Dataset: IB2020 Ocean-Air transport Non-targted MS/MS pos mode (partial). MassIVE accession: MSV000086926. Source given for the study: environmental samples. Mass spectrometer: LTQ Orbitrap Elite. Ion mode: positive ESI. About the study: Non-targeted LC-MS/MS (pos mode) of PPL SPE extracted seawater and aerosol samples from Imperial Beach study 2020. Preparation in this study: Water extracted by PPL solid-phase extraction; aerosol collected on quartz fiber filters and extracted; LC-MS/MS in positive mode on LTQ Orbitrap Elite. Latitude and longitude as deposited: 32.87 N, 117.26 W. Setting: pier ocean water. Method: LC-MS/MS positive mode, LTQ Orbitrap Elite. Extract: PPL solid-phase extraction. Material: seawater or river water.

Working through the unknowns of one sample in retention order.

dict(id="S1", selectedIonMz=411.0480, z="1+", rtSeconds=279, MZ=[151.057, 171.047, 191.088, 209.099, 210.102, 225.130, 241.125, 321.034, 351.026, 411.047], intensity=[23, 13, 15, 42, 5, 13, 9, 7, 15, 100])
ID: Precursor loses C2H4O2 to 351.026. Tentative formulas, best first: C16H20BrN4O2S+ (85% of fragment height). If right, neutral C16H19BrN4O2S, [M+H]+. Under C16H20BrN4O2S+: peaks explained: 351.026 C14H16BrN4S+, 321.034 C13H14BrN4O+, 209.099 C12H17OS+, 191.088 C12H15S+, 171.047 C8H11O2S+, 151.057 C9H11S+.

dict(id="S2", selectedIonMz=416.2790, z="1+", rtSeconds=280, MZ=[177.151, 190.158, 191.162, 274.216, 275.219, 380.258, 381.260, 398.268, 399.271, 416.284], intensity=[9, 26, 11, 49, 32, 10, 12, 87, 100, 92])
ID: Precursor loses H2O to 398.268.

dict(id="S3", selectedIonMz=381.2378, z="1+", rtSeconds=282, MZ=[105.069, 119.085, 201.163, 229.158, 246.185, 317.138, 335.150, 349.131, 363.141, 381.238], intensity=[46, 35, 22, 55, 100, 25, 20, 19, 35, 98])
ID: By mass alone: 119.085 C9H11+, 105.069 C8H9+. Tentative formulas, best first: C20H33N2O5+ (40% of fragment height).

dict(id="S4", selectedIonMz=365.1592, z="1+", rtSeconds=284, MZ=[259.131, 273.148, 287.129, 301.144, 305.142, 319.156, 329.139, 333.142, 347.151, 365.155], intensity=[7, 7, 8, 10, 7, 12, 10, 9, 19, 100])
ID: No annotation.

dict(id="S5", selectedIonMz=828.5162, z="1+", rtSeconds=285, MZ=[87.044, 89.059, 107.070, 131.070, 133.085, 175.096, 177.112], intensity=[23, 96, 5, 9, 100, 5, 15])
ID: Likely OCCOCCOCCOCCOCCOCCOCCOCCOCCOCCOCCOCCOCCOCCOCCOCCOCCOCCO (C36H74O19, [M+NH4]+).
Peaks:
- m/z 177.112 C8H17O4+ (piece *CCOCCOCCOCCO)
- m/z 175.096 C8H15O4+
- m/z 133.085 C6H13O3+ (piece *CCOCCOCCO)
- m/z 131.070 C6H11O3+
- m/z 107.070 C4H11O3+ (piece *OCCOCCO)
- m/z 89.059 C4H9O2+ (piece *CCOCCO)
- m/z 87.044 C4H7O2+
Candidates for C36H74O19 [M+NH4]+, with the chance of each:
- OCCOCCOCCOCCOCCOCCOCCOCCOCCOCCOCCOCCOCCOCCOCCOCCOCCOCCO 0.70
- other 0.30

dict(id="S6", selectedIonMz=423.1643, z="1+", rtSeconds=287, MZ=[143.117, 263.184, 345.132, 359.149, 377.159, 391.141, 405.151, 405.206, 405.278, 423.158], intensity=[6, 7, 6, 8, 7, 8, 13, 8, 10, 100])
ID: Precursor loses H2O to 405.151. By mass alone: 143.117 C7H15N2O+.

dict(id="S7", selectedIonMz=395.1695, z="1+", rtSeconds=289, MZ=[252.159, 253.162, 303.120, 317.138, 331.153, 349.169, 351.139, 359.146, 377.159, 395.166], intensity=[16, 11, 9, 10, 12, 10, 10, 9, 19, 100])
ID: Ion C20H27O8+, likely [M+H]+ of C20H26O8; structure open.

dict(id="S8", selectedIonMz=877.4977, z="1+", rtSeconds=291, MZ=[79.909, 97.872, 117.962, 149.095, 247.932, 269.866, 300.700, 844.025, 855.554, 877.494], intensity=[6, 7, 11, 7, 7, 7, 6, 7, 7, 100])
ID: Ion formula probably C38H78NaO20+. Another ion of the same compound would help confirm this.

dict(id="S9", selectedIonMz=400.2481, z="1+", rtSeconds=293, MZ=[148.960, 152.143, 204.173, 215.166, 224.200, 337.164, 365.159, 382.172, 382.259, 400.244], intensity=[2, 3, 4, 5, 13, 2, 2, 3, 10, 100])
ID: By mass alone: 152.143 C10H18N+.

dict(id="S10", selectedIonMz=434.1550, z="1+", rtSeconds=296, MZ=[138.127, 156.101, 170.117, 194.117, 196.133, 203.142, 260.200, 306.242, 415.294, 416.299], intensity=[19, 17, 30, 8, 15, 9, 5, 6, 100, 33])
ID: By mass alone: 170.117 C9H16NO2+, 156.101 C8H14NO2+, 138.127 C9H16N+.

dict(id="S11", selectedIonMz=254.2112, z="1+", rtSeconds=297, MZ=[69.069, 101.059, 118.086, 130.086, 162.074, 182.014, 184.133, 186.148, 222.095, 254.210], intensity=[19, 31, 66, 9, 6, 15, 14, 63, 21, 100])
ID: Ion formula probably C15H28NO2+.
Peaks:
- m/z 254.210 precursor
- m/z 186.148 C10H20NO2+
- m/z 184.133 C10H18NO2+
- m/z 130.086 C6H12NO2+
- m/z 118.086 C5H12NO2+
- m/z 101.059 C5H9O2+
- m/z 69.069 C5H9+

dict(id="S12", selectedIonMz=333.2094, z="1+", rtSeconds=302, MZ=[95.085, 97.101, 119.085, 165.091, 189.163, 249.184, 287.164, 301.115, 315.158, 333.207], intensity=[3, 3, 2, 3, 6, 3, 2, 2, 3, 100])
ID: Tentative formulas, best first: C17H33O4S+ (61% of fragment height). If right, neutral C17H32O4S, [M+H]+. Under C17H33O4S+: peaks explained: 249.184 C16H25O2+, 189.163 C14H21+, 165.091 C10H13O2+, 119.085 C9H11+, 97.101 C7H13+, 95.085 C7H11+.

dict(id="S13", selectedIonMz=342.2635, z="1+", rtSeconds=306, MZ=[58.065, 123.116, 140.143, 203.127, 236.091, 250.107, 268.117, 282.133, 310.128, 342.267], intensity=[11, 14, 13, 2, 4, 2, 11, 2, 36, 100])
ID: By mass alone: 140.143 C9H18N+, 123.116 C9H15+, 58.065 C3H8N+.

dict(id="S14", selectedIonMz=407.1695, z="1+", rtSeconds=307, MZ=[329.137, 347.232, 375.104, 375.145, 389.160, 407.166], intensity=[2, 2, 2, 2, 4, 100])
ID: Ion formula probably C21H27O8+.

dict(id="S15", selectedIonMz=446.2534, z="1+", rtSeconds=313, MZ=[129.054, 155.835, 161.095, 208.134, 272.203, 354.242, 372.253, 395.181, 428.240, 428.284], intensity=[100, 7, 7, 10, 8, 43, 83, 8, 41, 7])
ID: Ion formula probably C25H36NO6+.
Peaks:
- m/z 372.253 C23H34NO3+
- m/z 354.242 C23H32NO2+
- m/z 161.095 C11H13O+
- m/z 129.054 C6H9O3+
